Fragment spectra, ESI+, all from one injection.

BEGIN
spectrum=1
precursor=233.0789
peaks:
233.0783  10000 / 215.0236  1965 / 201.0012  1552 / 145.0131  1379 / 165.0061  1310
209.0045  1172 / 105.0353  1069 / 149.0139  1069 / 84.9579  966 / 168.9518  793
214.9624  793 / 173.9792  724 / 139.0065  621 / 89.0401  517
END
Tentative composition C11H14NaO4+. This scan alone may not settle the call. Retention 4.9 min.

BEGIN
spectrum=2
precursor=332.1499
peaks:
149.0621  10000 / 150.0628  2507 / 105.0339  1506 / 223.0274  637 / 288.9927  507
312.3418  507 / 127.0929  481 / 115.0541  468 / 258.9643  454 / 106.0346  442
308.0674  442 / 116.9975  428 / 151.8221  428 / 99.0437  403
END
The ion is C18H22NO5+. This scan alone may not settle the call. Some main peaks are unassigned, so the spectrum may be mixed. Retention 5.0 min.

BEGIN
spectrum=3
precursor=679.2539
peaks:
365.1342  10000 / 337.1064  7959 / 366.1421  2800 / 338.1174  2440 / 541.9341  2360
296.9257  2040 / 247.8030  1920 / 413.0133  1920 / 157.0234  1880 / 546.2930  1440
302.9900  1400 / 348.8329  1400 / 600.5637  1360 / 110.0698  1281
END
Tentative composition C38H40NaO10+. Another ion of the same compound would help confirm this. Retention 5.1 min.

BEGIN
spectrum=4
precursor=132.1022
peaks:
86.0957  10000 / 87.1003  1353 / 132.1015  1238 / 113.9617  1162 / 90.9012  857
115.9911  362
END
Tentatively Leucine, CC(C)CC(N)C(=O)O or a related isomer (C6H13NO2, [M+H]+). Class: Carboxylic acids and derivatives. Retention 5.2 min.
Possible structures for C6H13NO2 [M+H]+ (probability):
- Leucine, CC(C)CC(N)C(=O)O, p=0.61
- Isoleucine, CCC(C)C(N)C(=O)O, p=0.07
- other, p=0.32
Annotated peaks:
- 86.0957 C5H12N+
- 132.1015 C6H14NO2+ (precursor)

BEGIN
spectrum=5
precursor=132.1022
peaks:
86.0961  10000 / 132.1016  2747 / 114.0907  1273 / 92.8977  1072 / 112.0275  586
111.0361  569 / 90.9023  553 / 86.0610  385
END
Tentatively Isoleucine, CCC(C)C(N)C(=O)O or a related isomer (C6H13NO2, [M+H]+). Class: Carboxylic acids and derivatives. Retention 5.2 min.
Possible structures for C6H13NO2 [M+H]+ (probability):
- Isoleucine, CCC(C)C(N)C(=O)O, p=0.25
- Leucine, CC(C)CC(N)C(=O)O, p=0.09
- Norleucine, CCCCC(N)C(=O)O, p=0.03
- other, p=0.63
Annotated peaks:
- 86.0961 C5H12N+
- 114.0907 C6H12NO+
- 132.1016 C6H14NO2+ (precursor)

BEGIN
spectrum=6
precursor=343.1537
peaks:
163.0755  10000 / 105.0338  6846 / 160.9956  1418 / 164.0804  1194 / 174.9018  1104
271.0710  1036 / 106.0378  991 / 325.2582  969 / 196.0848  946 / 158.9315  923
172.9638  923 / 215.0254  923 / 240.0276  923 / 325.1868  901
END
Tentatively Di(propylene glycol) dibenzoate, CC(COCC(C)OC(=O)c1ccccc1)OC(=O)c1ccccc1 or a related isomer (C20H22O5, [M+H]+). Retention 5.2 min.
Possible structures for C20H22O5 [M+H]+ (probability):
- Di(propylene glycol) dibenzoate, CC(COCC(C)OC(=O)c1ccccc1)OC(=O)c1ccccc1, p=0.43
- 2-(2-benzoyloxypropoxy)propyl benzoate, CC(COC(=O)c1ccccc1)OCC(C)OC(=O)c1ccccc1, p=0.14
- 3-(3-benzoyloxypropoxy)propyl benzoate, O=C(OCCCOCCCOC(=O)c1ccccc1)c1ccccc1, p=0.05
- other, p=0.38
Annotated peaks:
- 105.0338 C7H5O+
- 163.0755 C10H11O2+

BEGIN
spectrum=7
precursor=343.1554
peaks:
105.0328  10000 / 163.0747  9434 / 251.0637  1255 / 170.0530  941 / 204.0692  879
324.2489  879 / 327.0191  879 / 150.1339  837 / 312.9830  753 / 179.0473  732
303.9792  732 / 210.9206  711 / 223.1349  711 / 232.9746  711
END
Tentatively Di(propylene glycol) dibenzoate, CC(COCC(C)OC(=O)c1ccccc1)OC(=O)c1ccccc1 or a related isomer (C20H22O5, [M+H]+). Retention 5.3 min.

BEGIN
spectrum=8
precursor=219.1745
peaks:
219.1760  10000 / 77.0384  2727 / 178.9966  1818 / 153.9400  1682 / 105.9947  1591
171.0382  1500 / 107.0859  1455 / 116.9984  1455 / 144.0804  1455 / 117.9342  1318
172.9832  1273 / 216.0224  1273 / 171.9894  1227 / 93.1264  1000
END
The ion is C15H23O+. This scan alone may not settle the call. Some main peaks are unassigned, so the spectrum may be mixed. Retention 5.4 min.

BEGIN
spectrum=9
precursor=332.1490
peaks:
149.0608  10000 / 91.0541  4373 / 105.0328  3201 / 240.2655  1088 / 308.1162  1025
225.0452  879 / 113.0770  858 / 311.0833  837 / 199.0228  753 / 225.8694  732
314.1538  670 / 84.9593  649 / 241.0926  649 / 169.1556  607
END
Tentative composition C18H22NO5+. This scan alone may not settle the call. Retention 5.6 min.
Annotated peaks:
- 91.0541 C7H7+
- 105.0328 C7H5O+
- 149.0608 C9H9O2+

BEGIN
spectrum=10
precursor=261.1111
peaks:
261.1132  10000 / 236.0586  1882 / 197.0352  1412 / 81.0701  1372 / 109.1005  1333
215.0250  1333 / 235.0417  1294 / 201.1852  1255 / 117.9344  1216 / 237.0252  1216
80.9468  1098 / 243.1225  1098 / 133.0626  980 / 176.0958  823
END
Fragments with one fitting formula: 109.1005 C8H13+, 81.0701 C6H9+. Retention 5.6 min.

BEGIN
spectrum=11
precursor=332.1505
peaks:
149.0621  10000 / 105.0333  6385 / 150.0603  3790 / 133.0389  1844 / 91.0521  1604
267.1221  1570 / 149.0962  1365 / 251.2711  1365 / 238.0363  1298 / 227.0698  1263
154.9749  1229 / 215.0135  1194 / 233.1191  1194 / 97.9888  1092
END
Tentative composition C18H22NO5+. Some main peaks are unassigned, so the spectrum may be mixed. Retention 5.6 min.

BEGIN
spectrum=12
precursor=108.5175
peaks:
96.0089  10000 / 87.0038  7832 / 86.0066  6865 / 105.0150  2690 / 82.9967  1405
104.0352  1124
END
Unassigned. Retention 5.6 min.

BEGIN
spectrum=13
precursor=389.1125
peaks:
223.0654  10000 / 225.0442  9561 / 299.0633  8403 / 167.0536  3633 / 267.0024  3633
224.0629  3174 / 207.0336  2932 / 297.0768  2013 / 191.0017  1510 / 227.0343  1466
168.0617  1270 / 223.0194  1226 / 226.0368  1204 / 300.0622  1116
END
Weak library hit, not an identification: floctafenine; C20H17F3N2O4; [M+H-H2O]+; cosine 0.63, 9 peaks. Retention 5.7 min.

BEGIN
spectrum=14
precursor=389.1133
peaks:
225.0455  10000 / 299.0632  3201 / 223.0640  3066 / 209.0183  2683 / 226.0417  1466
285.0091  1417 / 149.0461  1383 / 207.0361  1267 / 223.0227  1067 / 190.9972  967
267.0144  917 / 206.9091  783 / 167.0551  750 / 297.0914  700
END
Tentative composition C20H16F3N2O3+. This scan alone may not settle the call. Retention 5.7 min.
Annotated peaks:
- 209.0183 C6H4F3N2O3+
- 225.0455 C13H6FN2O+
- 297.0914 C18H14FO3+

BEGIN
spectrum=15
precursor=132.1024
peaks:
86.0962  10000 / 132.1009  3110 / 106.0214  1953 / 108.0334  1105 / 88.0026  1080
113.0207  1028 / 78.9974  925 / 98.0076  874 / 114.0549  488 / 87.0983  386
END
Ion C6H14NO2+, likely [M+H]+ of C6H13NO2; structure open. Class: Carboxylic acids and derivatives. This scan alone may not settle the call. Retention 5.7 min.
Possible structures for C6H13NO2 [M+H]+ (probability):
- Leucine, CC(C)CC(N)C(=O)O, p=0.10
- Isoleucine, CCC(C)C(N)C(=O)O, p=0.05
- other, p=0.85
Annotated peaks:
- 86.0962 C5H12N+
- 132.1009 C6H14NO2+ (precursor)

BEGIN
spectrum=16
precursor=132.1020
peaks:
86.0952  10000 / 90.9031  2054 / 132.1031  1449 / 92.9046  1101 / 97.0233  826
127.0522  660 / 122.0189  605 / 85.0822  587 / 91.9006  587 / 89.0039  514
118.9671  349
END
Tentative composition C6H14NO2+. Retention 5.7 min.

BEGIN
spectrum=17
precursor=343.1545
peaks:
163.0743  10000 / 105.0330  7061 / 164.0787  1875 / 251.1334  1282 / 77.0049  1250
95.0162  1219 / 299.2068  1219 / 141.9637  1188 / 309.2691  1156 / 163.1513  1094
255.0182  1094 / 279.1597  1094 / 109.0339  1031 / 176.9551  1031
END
The ion is C20H23O5+. Retention 5.8 min.

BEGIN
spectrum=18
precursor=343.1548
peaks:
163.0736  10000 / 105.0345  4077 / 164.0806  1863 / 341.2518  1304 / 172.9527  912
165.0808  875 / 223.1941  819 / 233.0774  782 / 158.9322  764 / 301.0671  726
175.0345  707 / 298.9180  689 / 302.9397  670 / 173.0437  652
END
The ion is C20H23O5+. Some main peaks are unassigned, so the spectrum may be mixed. Retention 5.8 min.

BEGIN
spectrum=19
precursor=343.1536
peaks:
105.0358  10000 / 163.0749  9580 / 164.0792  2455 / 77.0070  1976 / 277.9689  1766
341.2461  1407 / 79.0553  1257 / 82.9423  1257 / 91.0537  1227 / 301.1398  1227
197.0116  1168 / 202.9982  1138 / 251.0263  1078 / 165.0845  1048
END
Tentative composition C20H23O5+. Some main peaks are unassigned, so the spectrum may be mixed. Retention 5.8 min.

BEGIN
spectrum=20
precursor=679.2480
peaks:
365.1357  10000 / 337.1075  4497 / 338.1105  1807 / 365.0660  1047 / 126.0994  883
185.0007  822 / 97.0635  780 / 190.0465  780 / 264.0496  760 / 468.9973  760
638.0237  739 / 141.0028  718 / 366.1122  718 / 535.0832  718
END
Tentative composition C35H35N8O5S+. Retention 5.8 min.
Possible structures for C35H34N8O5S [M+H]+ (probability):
- [C-]#[N+]C(=Cc1cc2c(s1)-c1ccc(N(C)CCOC(=O)NCc3ccc(COc4nc(N)nc5nc[nH]c45)cc3)cc1C2(C)C)C(=O)OC, p=0.20
- COC(=O)C(C#N)=Cc1cc2c(s1)-c1ccc(N(C)CCOC(=O)NCc3ccc(COc4nc(N)nc5nc[nH]c45)cc3)cc1C2(C)C, p=0.10
- other, p=0.70
Annotated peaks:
- 190.0465 C5H8N3O5+
- 535.0832 C27H15N6O5S+

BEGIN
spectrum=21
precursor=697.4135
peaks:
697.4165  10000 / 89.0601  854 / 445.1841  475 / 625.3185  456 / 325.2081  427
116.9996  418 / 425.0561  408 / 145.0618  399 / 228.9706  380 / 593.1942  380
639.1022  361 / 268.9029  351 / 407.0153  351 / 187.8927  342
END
Fragments with one fitting formula: 89.0601 C4H9O2+. Possible markers: 89.0601 (polyethylene glycol unit). Retention 5.8 min.

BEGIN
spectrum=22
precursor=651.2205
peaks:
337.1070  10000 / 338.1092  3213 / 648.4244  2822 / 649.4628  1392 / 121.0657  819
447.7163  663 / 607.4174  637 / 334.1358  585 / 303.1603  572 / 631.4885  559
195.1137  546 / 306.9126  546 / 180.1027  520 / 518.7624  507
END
Tentative composition C36H36NaO10+. Retention 5.9 min.
Annotated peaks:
- 121.0657 C8H9O+
- 303.1603 C18H23O4+

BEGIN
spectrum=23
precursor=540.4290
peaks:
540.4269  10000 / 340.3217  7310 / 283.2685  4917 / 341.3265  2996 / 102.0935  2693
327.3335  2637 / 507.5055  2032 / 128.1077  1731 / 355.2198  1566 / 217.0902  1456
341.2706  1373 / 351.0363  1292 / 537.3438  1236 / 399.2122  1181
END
Tentative composition C31H58NO6+. Retention 5.9 min.

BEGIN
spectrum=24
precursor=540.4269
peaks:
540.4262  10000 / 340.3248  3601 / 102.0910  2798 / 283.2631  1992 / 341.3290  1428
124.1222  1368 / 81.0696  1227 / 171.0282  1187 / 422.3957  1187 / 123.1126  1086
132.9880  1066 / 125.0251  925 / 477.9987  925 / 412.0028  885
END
Tentative composition C31H58NO6+. Retention 5.9 min.

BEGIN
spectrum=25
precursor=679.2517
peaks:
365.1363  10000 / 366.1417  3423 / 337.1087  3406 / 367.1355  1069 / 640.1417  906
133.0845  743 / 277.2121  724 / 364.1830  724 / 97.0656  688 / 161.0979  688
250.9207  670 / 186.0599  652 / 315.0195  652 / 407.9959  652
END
Fragments with one fitting formula: 97.0656 C6H9O+. Retention 6.0 min.

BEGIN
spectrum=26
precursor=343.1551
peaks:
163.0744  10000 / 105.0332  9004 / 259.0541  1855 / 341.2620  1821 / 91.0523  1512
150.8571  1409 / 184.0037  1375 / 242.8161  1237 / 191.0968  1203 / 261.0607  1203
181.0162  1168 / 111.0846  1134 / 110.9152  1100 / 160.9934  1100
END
The ion is C20H23O5+. Retention 6.1 min.

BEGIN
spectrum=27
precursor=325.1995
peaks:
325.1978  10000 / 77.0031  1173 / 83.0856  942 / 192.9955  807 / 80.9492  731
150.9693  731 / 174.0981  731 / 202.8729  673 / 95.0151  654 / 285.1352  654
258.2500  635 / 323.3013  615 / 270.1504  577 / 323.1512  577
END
Tentative composition C16H30NaO5+. Another ion of the same compound would help confirm this. Retention 6.1 min.

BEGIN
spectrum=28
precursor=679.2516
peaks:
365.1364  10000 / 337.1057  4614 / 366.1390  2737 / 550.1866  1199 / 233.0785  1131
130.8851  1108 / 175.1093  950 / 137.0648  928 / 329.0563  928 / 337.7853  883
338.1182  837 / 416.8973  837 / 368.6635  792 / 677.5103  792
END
Ranked ion formulas (unconfirmed): C38H40NaO10+ (score 0.13, explains 64%). Retention 6.2 min.

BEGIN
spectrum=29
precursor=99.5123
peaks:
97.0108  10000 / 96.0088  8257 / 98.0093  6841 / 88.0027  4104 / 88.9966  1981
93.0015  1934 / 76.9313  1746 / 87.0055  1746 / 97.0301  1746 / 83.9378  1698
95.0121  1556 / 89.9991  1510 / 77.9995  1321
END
Unknown. Retention 6.3 min.

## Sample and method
Instrument: maXis
Study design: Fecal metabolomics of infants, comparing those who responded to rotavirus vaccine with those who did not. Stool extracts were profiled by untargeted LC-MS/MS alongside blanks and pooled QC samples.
Run type: blank
Study: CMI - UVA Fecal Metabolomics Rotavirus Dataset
